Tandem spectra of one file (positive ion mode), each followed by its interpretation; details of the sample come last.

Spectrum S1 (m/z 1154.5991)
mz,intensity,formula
107.049,11,C7H7O+
133.065,8,C9H9O+
135.080,100,C9H11O+
173.096,18,C12H13O+
191.106,6,C12H15O2+
285.148,23,C18H21O3+
325.179,31,C21H25O3+
569.288,7,
609.318,8,
893.458,4,
What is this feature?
Tentative composition C72H84NO12+. This ion alone may not settle the call. Confidence 0.60. It comes off at 8.8 min.

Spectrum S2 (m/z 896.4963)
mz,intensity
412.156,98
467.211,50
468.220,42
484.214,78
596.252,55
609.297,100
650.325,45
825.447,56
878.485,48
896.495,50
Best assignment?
Precursor loses H2O to 878.485. No formula scored well. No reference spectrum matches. It comes off at 12.0 min.

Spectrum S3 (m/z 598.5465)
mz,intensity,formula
72.081,4,
98.060,3,
182.153,7,C11H20NO+
200.164,100,C11H22NO2+
201.167,6,
382.367,8,C24H48NO2+
598.550,68,C35H72N3O4+ (precursor)
Best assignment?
Tentative composition C35H72N3O4+. Confidence 0.50. It comes off at 8.4 min.

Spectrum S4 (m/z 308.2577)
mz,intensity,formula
57.069,6,C4H9+
59.051,16,
67.053,5,
81.068,7,
95.084,7,
140.107,11,C8H14NO+
290.247,100,C19H32NO+
291.195,8,
291.250,9,
308.258,66,C19H34NO2+ (precursor)
Best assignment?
Tentative composition C19H34NO2+. Possibly formed in the source. Confidence 0.85. It comes off at 5.4 min.

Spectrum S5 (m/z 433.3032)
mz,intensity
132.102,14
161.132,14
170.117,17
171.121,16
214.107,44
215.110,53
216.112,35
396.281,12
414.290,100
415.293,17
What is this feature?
Low-mass fragments fit 170.117 C9H16NO2+, 161.132 C12H17+, 132.102 C6H14NO2+. No formula scored well. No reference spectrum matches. It comes off at 6.4 min.

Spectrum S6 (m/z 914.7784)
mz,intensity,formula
67.054,65,C5H7+
81.070,93,C6H9+
93.070,47,C7H9+
95.085,100,C7H11+
109.101,51,C8H13+
121.101,54,C9H13+
261.221,63,C18H29O+
597.486,58,C39H65O4+
599.501,46,C39H67O4+
601.518,60,C39H69O4+
What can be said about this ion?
Ion C57H104NO7+, likely [M+NH4]+ of C57H100O7; structure open. Confidence 0.91. It comes off at 12.0 min.

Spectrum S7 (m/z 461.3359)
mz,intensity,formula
71.085,8,C5H11+
121.064,8,C8H9O+
145.097,12,C6H13N2O2+
149.096,10,C10H13O+
170.117,9,C9H16NO2+
214.107,11,C10H16NO4+
275.236,10,C19H31O+
317.246,10,C21H33O2+
416.278,100,C25H38NO4+
417.282,15,
What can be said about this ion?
Tentative composition C27H45N2O4+. Confidence 0.63. It comes off at 7.0 min.

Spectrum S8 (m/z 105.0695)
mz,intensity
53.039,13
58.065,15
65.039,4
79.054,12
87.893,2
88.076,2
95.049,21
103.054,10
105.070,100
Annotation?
The ion is C8H9+. It comes off at 8.7 min.

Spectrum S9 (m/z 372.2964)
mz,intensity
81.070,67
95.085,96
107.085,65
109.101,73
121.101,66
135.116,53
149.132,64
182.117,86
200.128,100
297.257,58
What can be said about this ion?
Tentative composition C25H39O2+. What was isolated is the M+1 isotope of that ion. Confidence 0.55. It comes off at 7.4 min.

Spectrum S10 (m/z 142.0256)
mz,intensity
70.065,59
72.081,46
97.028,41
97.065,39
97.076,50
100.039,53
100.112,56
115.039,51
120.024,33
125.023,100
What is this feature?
Low-mass fragments fit 125.023 C6H5O3+, 97.028 C5H5O2+. No formula scored well. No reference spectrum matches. It comes off at 5.5 min.

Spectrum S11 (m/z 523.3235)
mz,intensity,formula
57.070,3,C4H9+
71.085,3,C5H11+
184.072,3,C9H12O4+•
211.094,14,C9H16NaO4+
267.119,5,C12H20NaO5+
287.054,3,
313.273,5,C19H37O3+
411.158,4,
467.259,6,C23H40NaO8+
523.324,100,C27H48NaO8+ (precursor)
Identity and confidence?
Tentative composition C27H48NaO8+. Confidence 0.63. It comes off at 8.6 min.

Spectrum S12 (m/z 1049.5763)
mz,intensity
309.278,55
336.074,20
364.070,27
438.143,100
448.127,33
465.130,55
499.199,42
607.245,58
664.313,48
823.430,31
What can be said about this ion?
No formula scored well. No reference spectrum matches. It comes off at 11.1 min.

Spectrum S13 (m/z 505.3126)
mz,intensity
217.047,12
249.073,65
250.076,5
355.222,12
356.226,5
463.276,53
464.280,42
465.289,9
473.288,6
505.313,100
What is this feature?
Ion C27H46NaO7+, likely [M+Na]+ of C27H46O7; structure open. It comes off at 8.5 min.

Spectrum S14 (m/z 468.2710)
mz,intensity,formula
69.070,3,C5H9+
109.101,3,C8H13+
159.091,7,
188.070,18,C11H10NO2+
189.074,3,
205.097,8,
207.086,7,
208.094,5,C9H15NNaO3+
450.261,5,C26H37NNaO4+
468.270,100,C26H39NNaO5+ (precursor)
What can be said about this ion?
Ion C26H39NNaO5+, likely [M+Na]+ of C26H39NO5; structure open. A better scan would help confirm this. Confidence 0.75. It comes off at 7.8 min.

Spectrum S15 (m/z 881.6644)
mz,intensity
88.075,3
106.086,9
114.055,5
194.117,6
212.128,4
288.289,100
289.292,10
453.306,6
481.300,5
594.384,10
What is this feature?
Low-mass fragments fit 114.055 C5H8NO2+, 106.086 C4H12NO2+. No formula scored well. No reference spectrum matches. It comes off at 5.5 min.

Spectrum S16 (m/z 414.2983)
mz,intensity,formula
58.065,39,C3H8N+
119.085,21,C9H11+
170.117,36,C9H16NO2+
182.117,17,C10H16NO2+
196.133,14,C11H18NO2+
214.107,100,
215.110,13,
312.169,25,
396.288,28,C26H38NO2+
414.299,30,C26H40NO3+ (precursor)
Annotation?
Ion C26H40NO3+, likely [M+H]+ of C26H39NO3; structure open. Confidence 0.97. It comes off at 12.2 min.
Candidates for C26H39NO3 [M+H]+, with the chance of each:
CC=C(C)C1C=CC2CC(C)CC(C)C2C1C(O)=C1C(=O)C(C(C)CC)N(C)C1=O: 0.08
Trichobotrysin E, CC=C(C)C1C(C)=CC2CCCC(C)C2C1C(O)=C1C(=O)C(C(C)CC)N(C)C1=O: 0.08
something else: 0.84

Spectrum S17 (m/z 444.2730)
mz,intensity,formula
170.117,49,C9H16NO2+
194.081,46,C10H12NO3+
212.091,87,C10H14NO4+
213.163,34,C16H21+
214.107,98,C10H16NO4+
336.195,40,
354.205,52,C22H28NO3+
408.252,38,C26H34NO3+
409.273,100,
426.263,42,C26H36NO4+
Identity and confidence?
Ion C26H38NO5+, likely [M+H]+ of C26H37NO5; structure open. Confidence 0.72. It comes off at 6.0 min.

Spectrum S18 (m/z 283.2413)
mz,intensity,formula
81.070,11,C6H9+
95.085,13,C7H11+
109.101,10,C8H13+
135.116,12,C10H15+
147.116,16,C11H15+
161.132,12,C12H17+
173.132,12,C13H17+
177.088,17,
201.163,15,C15H21+
283.241,100,C21H31+ (precursor)
Identity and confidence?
Tentative composition C21H31+. Confidence 0.59. It comes off at 6.2 min.

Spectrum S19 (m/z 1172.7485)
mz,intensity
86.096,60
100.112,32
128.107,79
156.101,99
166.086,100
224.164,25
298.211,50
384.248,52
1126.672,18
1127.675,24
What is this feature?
Low-mass fragments fit 156.101 C8H14NO2+, 128.107 C7H14NO+, 100.112 C6H14N+, 86.096 C5H12N+. No formula scored well. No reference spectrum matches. It comes off at 7.9 min.

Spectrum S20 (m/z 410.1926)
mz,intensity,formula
69.070,22,C5H9+
168.101,18,C9H14NO2+
170.117,18,C9H16NO2+
178.086,35,C10H12NO2+
214.107,100,C10H16NO4+
265.158,52,C19H21O+
283.169,22,C19H23O2+
349.252,21,
392.258,71,
410.193,78,C22H29NNaO5+ (precursor)
Identity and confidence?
Ion C22H29NNaO5+, likely [M+Na]+ of C22H29NO5; structure open. This ion alone may not settle the call. Confidence 0.80. It comes off at 6.6 min.

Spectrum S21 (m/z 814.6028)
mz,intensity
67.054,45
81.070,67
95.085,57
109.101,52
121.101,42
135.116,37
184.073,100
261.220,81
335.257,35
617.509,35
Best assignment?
Low-mass fragments fit 135.116 C10H15+, 121.101 C9H13+, 109.101 C8H13+, 95.085 C7H11+, 81.070 C6H9+, 67.054 C5H7+. No formula scored well. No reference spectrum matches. It comes off at 9.9 min.

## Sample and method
Organism: Alternaria
MS platform: Q Exactive
Material: fungal culture extract
Extract: ethyl acetate
Time: 3 weeks
Method: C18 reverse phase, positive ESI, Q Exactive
Data set: Chemical and Genetic Fungal Diversity
Keywords: LCMS, ALTERNARIA
Accession: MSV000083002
